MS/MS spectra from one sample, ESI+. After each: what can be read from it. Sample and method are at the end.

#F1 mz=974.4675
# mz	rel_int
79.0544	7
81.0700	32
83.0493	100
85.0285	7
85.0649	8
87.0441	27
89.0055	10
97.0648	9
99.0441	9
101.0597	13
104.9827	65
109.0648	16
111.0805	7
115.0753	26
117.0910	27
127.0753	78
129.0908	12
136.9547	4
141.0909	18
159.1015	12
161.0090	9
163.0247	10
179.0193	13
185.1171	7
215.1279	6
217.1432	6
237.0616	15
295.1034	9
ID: Low-mass fragments fit 141.0909 C8H13O2+, 127.0753 C7H11O2+, 117.0910 C6H13O2+, 115.0753 C6H11O2+, 109.0648 C7H9O+, 87.0441 C4H7O2+, 83.0493 C5H7O+, 81.0700 C6H9+. No confident formula. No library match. RT = 10.2 min

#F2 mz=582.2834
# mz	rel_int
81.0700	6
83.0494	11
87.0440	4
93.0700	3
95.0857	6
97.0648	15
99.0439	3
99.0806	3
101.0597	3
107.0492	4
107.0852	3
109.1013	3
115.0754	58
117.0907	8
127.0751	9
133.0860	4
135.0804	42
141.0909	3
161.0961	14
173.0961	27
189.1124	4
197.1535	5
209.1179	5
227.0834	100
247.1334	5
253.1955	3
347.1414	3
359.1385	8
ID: Low-mass fragments fit 135.0804 C9H11O+, 127.0751 C7H11O2+, 117.0907 C6H13O2+, 115.0754 C6H11O2+, 97.0648 C6H9O+, 95.0857 C7H11+, 83.0494 C5H7O+, 81.0700 C6H9+. No confident formula. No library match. RT = 10.2 min

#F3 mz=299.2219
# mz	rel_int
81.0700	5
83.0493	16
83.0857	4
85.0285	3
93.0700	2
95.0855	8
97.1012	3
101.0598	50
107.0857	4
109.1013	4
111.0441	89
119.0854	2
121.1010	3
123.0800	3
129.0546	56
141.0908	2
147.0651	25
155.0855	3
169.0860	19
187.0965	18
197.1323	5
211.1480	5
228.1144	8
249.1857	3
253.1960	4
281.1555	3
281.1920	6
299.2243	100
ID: Low-mass fragments fit 147.0651 C6H11O4+, 129.0546 C6H9O3+, 111.0441 C6H7O2+, 101.0598 C5H9O2+, 95.0855 C7H11+, 83.0493 C5H7O+, 81.0700 C6H9+. Formula candidates: C17H31O4+ (score 0.84, explains 90%). If right, neutral C17H30O4, [M+H]+. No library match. RT = 10.3 min

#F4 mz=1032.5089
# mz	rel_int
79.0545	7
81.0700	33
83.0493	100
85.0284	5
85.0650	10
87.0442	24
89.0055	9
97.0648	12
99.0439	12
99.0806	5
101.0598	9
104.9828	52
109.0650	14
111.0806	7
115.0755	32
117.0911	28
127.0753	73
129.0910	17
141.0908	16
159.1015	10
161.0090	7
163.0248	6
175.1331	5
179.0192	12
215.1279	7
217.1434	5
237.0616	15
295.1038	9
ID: Low-mass fragments fit 141.0908 C8H13O2+, 129.0910 C7H13O2+, 127.0753 C7H11O2+, 117.0911 C6H13O2+, 115.0755 C6H11O2+, 87.0442 C4H7O2+, 83.0493 C5H7O+, 81.0700 C6H9+. No confident formula. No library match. RT = 10.4 min

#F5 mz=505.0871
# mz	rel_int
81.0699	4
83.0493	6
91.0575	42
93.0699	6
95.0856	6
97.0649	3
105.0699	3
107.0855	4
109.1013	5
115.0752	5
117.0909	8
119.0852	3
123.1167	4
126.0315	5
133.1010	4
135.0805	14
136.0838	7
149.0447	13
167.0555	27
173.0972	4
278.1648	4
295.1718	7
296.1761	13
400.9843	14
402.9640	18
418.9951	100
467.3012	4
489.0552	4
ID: Low-mass fragments fit 149.0447 C5H9O5+, 135.0805 C9H11O+, 117.0909 C6H13O2+, 109.1013 C8H13+, 95.0856 C7H11+, 93.0699 C7H9+, 83.0493 C5H7O+. No confident formula. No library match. RT = 10.2 min

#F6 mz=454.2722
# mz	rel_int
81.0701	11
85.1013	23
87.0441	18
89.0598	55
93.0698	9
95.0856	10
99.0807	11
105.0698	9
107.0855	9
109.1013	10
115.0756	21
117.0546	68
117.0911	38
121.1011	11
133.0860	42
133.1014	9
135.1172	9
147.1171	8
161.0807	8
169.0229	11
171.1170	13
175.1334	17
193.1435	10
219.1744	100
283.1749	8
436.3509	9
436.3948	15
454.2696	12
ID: Low-mass fragments fit 171.1170 C13H15+, 133.0860 C6H13O3+, 117.0911 C6H13O2+, 117.0546 C5H9O3+, 115.0756 C6H11O2+, 89.0598 C4H9O2+, 87.0441 C4H7O2+, 85.1013 C6H13+. Formula candidates: C24H41NO5P+ (score 0.28, explains 92%). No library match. RT = 10.5 min

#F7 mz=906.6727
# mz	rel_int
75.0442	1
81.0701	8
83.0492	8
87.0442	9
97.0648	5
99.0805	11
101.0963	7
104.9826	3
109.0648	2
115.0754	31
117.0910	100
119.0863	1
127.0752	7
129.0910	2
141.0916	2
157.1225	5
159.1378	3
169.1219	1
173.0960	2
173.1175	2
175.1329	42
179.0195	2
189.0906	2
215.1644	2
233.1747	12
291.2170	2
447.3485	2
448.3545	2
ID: Main product ions: 175.1329 C9H19O3+, 117.0910 C6H13O2+. [M+NH4]+ of C45H92O16, probably CC(O)COC(C)COC(C)COC(C)COC(C)COC(C)COC(C)COC(C)COC(C)COC(C)COC(C)COC(C)COC(C)COC(C)COC(C)CO. Likely class: Organooxygen compounds. (p = 0.76). RT = 10.5 min.
Chance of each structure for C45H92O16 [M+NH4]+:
  CC(O)COC(C)COC(C)COC(C)COC(C)COC(C)COC(C)COC(C)COC(C)COC(C)COC(C)COC(C)COC(C)COC(C)COC(C)CO 0.76
  other 0.24

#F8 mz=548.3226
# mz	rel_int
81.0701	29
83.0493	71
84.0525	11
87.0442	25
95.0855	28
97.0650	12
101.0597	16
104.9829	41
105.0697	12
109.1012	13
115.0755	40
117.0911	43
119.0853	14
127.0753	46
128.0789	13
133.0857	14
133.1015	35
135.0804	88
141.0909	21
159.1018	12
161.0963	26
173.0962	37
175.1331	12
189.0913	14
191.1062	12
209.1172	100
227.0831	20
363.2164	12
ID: Likely formula C30H42O8 ([M+NH4]+, ion C30H46NO8+). (p = 0.84). RT = 10.2 min

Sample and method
Source given for the study: environmental samples
Acquired on: Q Exactive
Study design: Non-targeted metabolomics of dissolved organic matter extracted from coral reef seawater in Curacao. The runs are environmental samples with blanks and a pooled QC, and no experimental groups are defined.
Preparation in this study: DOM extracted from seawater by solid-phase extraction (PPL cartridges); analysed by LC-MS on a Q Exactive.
This injection: material: coral reef seawater dissolved organic matter; setting: coral reef; extract: solid-phase extraction (PPL); method: Q Exactive LC-MS
Data set: DOM - Curacao Coral Reef
